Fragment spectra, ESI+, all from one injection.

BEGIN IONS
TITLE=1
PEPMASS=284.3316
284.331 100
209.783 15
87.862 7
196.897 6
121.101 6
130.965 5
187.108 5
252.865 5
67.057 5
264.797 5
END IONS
Unassigned. RT = 18.4 min CE 15.

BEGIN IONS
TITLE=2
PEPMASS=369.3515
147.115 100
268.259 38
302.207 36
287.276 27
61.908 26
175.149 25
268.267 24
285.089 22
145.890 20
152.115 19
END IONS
Best ion formula, uncertain: C27H45+. The call may need more than this one scan. Much of the strong signal is not assigned to this ion. RT = 18.2 min CE 15.

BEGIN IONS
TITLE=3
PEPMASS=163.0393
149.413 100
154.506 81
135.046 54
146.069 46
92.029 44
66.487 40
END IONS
The ion is C9H7O3+. A better scan would help confirm this. Much of the strong signal is not assigned to this ion. RT = 16.6 min CE 15.

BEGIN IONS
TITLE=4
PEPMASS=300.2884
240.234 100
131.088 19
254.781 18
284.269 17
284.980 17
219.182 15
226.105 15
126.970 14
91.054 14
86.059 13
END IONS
Best ion formula, uncertain: C18H38NO2+. Much of the strong signal is not assigned to this ion. RT = 17.6 min CE 15.

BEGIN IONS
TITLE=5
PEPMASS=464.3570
171.138 100 C10H19O2+
172.138 12
392.774 5
97.079 4
73.029 4
422.164 3
182.933 3
240.769 3
377.933 3
211.040 3
END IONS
Likely Tetraethylene glycol di(2-ethylhexanoate), CCCCC(CC)C(=O)OCCOCCOCCOCCOC(=O)C(CC)CCCC or a close isomer (C24H46O7, [M+NH4]+). (p = 0.74). RT = 16.6 min CE 15.
Candidates for C24H46O7 [M+NH4]+, with the chance of each: Tetraethylene glycol di(2-ethylhexanoate), CCCCC(CC)C(=O)OCCOCCOCCOCCOC(=O)C(CC)CCCC, p=0.43; CCCCCCCC(=O)OCCOCCOCCOCCOC(=O)C(CC)CCCC, p=0.03; other, p=0.54

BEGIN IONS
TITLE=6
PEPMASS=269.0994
213.035 100 C13H9OS+
241.068 97 C15H13OS+
269.100 70 C17H17OS+ precursor
184.033 33
212.026 27
206.754 25
165.071 23
242.073 19
227.048 18
197.041 18 C13H9S+
END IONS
Tentatively 2,4-Diethyl-thioxanthen-9-one, CCc1cc(CC)c2sc3ccccc3c(=O)c2c1 (C17H16OS, [M+H]+). Class: Benzothiophenes. (p = 0.56). RT = 16.8 min CE 15.
Candidates for C17H16OS [M+H]+, with the chance of each: 2,4-Diethyl-thioxanthen-9-one, CCc1cc(CC)c2sc3ccccc3c(=O)c2c1, p=0.56; other, p=0.44

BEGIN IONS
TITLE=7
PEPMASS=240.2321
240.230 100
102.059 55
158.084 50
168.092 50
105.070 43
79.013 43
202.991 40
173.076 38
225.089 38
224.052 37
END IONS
Unknown. RT = 16.4 min CE 15.

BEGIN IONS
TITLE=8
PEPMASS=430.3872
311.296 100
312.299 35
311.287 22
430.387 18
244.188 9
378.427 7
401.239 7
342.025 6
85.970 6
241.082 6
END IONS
Tentative formulas, best first: C25H52NO4+ 0.25. RT = 17.8 min CE 15.

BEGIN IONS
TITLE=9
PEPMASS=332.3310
240.267 100 C16H34N+
332.331 76 C23H42N+ precursor
91.055 40 C7H7+
148.821 18
286.310 18
122.066 16
274.733 14
303.840 14
205.095 14
143.902 13
END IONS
[M]+ of C23H42N; a weak lead is Benzyl-dimethyl-tetradecylammonium, CCCCCCCCCCCCCC[N+](C)(C)Cc1ccccc1 or something close to it. Class: Benzene and substituted derivatives. (p = 0.56). RT = 16.6 min CE 15.
Candidates, with the chance of each: Benzyl-dimethyl-tetradecylammonium, CCCCCCCCCCCCCC[N+](C)(C)Cc1ccccc1 as [M]+, p=0.56; N-benzylhexadecan-1-amine, CCCCCCCCCCCCCCCCNCc1ccccc1 as [M+H]+, p=0.10; Piptamine(antibiotic), CCCCCCCCCCCCCCCN(C)Cc1ccccc1 as [M+H]+, p=0.06; other, p=0.28

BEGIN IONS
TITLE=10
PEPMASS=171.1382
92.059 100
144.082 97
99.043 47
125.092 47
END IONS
Best ion formula, uncertain: C10H19O2+. Possibly formed in the source. Much of the strong signal is not assigned to this ion. RT = 16.6 min CE 15.

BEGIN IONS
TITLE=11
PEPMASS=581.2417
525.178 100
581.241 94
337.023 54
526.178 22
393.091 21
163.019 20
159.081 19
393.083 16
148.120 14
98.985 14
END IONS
Precursor loses C4H8 to 525.178. RT = 16.7 min CE 15.

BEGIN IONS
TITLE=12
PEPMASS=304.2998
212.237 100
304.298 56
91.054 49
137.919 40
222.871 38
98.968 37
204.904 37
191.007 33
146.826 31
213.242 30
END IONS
[M]+ of C21H38N; a weak lead is Benzododecinium, CCCCCCCCCCCC[N+](C)(C)Cc1ccccc1 or something close to it. Much of the strong signal is not assigned to this ion. RT = 17.5 min CE 15.

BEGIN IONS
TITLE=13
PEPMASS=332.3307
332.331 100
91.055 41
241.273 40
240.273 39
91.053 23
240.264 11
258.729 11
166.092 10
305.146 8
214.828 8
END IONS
Best ion formula, uncertain: C23H42N+. A better scan would help confirm this. RT = 18.3 min CE 15.

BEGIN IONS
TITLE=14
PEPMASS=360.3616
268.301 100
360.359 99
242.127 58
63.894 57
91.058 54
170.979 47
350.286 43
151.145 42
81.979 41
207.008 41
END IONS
Best ion formula, uncertain: C25H46N+. The call may need more than this one scan. Much of the strong signal is not assigned to this ion. RT = 17.6 min CE 15.

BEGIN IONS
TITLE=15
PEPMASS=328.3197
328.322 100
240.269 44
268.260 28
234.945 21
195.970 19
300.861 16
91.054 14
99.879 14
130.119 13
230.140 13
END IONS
Best ion formula, uncertain: C20H42NO2+. Much of the strong signal is not assigned to this ion. RT = 16.7 min CE 15.

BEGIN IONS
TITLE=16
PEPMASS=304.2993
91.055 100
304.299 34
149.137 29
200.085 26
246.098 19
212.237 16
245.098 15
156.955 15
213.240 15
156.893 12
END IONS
Best ion formula, uncertain: C21H38N+. Much of the strong signal is not assigned to this ion. RT = 16.6 min CE 15.

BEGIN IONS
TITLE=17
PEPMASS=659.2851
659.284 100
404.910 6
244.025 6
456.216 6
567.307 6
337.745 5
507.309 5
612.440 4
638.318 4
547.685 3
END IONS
Best ion formula, uncertain: C33H50NaO8P2+. Another ion of the same compound would help confirm this. RT = 16.7 min CE 15.

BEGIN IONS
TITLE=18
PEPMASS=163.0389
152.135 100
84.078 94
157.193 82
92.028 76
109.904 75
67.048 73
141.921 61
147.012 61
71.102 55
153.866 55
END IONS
The ion is C9H7O3+. A better scan would help confirm this. Much of the strong signal is not assigned to this ion. RT = 18.3 min CE 15.

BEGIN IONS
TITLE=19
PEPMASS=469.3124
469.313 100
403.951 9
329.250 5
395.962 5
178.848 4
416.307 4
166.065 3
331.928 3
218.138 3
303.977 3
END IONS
Best ion formula, uncertain: C24H46NaO7+. Another ion of the same compound would help confirm this. RT = 16.6 min CE 15.

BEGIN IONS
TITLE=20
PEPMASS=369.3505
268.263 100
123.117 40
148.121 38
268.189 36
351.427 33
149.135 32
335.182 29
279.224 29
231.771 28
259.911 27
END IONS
Best ion formula, uncertain: C27H45+. The call may need more than this one scan. Much of the strong signal is not assigned to this ion. RT = 17.4 min CE 15.

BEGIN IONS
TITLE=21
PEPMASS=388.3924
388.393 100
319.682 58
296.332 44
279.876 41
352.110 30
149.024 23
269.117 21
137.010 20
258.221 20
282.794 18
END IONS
Best ion formula, uncertain: C27H50N+. A better scan would help confirm this. Much of the strong signal is not assigned to this ion. RT = 17.8 min CE 15.

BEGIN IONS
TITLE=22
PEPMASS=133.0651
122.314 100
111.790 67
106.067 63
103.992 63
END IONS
The ion is C9H9O+. Possibly formed in the source. Much of the strong signal is not assigned to this ion. RT = 16.8 min CE 15.

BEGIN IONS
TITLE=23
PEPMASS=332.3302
240.266 100 C16H34N+
332.331 87 C23H42N+ precursor
91.055 68 C7H7+
241.271 17
294.303 11
92.059 11
294.163 11
149.024 10
117.941 9
250.924 9
END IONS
[M]+ of C23H42N; a weak lead is Benzyl-dimethyl-tetradecylammonium, CCCCCCCCCCCCCC[N+](C)(C)Cc1ccccc1 or something close to it. Class: Benzene and substituted derivatives. (p = 0.62). RT = 17.3 min CE 15.
Candidates, with the chance of each: Benzyl-dimethyl-tetradecylammonium, CCCCCCCCCCCCCC[N+](C)(C)Cc1ccccc1 as [M]+, p=0.62; Piptamine(antibiotic), CCCCCCCCCCCCCCCN(C)Cc1ccccc1 as [M+H]+, p=0.07; N-benzylhexadecan-1-amine, CCCCCCCCCCCCCCCCNCc1ccccc1 as [M+H]+, p=0.05; other, p=0.26

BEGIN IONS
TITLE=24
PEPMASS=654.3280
581.240 100 C29H43O8P2+
637.303 81 C33H51O8P2+
525.177 37 C25H35O8P2+
337.023 33
582.246 30
638.311 19
638.297 14 C32H50NO8P2+
526.178 13 C24H34NO8P2+
469.122 11
393.084 10 C15H23O8P2+
END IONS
Tentatively CC(C)(C)c1ccc(OP2(=O)OCC3(CO2)COP(=O)(Oc2ccc(C(C)(C)C)cc2C(C)(C)C)OC3)c(C(C)(C)C)c1 (C33H50O8P2, [M+NH4]+). (p = 0.62). RT = 16.7 min CE 15.
Candidates for C33H50O8P2 [M+NH4]+, with the chance of each: CC(C)(C)c1ccc(OP2(=O)OCC3(CO2)COP(=O)(Oc2ccc(C(C)(C)C)cc2C(C)(C)C)OC3)c(C(C)(C)C)c1, p=0.62; other, p=0.38

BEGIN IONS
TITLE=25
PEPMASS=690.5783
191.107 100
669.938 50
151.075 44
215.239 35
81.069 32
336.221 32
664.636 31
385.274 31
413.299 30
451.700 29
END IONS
No annotation. RT = 18.4 min CE 15.

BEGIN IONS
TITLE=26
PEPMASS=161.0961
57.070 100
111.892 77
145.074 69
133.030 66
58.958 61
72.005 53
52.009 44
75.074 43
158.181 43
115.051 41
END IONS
Unknown. RT = 18.2 min CE 15.

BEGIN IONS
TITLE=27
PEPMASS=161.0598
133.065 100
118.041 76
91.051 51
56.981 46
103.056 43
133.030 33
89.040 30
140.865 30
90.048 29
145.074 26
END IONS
The ion is C10H9O2+. Much of the strong signal is not assigned to this ion. RT = 16.8 min CE 15.

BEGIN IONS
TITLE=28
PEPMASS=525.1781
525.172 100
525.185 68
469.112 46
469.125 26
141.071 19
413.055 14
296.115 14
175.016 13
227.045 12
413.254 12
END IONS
Precursor loses C4H8 to 469.112. RT = 16.7 min CE 15.

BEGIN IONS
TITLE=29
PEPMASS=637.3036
581.241 100 C29H43O8P2+
337.021 49
525.178 47 C25H35O8P2+
637.303 44 C33H51O8P2+ precursor
393.084 26 C15H23O8P2+
582.238 16
582.250 15
83.050 8 C5H7O+
526.178 8
469.122 7
END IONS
Best ion formula, uncertain: C33H51O8P2+. (p = 0.58). RT = 16.7 min CE 15.

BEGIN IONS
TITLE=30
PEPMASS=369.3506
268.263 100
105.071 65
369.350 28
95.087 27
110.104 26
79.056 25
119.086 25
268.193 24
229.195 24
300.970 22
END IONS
Best ion formula, uncertain: C27H45+. The call may need more than this one scan. Much of the strong signal is not assigned to this ion. RT = 16.8 min CE 15.

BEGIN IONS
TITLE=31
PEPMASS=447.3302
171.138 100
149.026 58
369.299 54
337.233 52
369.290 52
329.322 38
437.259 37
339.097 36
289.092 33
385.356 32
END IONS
Best ion formula, uncertain: C24H47O7+. Another ion of the same compound would help confirm this. Much of the strong signal is not assigned to this ion. RT = 16.7 min CE 15.

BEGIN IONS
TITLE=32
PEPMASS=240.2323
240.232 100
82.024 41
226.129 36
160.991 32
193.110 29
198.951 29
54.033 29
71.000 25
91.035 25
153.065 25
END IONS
By mass alone: 54.033 C3H4N+. RT = 18.0 min CE 15.

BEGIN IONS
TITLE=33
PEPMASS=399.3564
296.295 100 C19H38NO+
297.297 21
297.303 15
296.683 6
91.054 5 C7H7+
310.345 3
365.404 3
393.914 3
137.136 3
95.087 2
END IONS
Ion C23H47N2O3+, likely [M+H]+ of C23H46N2O3; structure open. (p = 0.90). RT = 17.0 min CE 15.
Candidates for C23H46N2O3 [M+H]+, with the chance of each: pendecamaine, CCCCCCCCCCCCCCCC(=O)NCCC[N+](C)(C)CC(=O)[O-], p=0.50; other, p=0.50

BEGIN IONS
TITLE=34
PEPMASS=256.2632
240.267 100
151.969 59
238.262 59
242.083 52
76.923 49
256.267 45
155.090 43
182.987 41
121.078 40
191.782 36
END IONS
Best ion formula, uncertain: C16H34NO+. Much of the strong signal is not assigned to this ion. RT = 17.9 min CE 15.

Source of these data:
MS platform: Waters SYNAPT G2-S
